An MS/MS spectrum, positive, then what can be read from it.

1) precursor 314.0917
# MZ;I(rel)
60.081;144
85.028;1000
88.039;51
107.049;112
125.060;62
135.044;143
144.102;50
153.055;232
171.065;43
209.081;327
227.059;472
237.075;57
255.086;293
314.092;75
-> Small ions: 153.055 C8H9O3+, 125.060 C7H9O2+, 107.049 C7H7O+, 88.039 C3H6NO2+, 85.028 C4H5O2+, 60.081 C3H10N+. It comes off at 493 s.

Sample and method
Source: Homo sapiens
Sample: material: meconium; method: LC-MS/MS positive, data-dependent MS2 setting IE1
Dataset: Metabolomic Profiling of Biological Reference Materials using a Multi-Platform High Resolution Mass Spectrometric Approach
Tags: Metabolomics, Biofluid
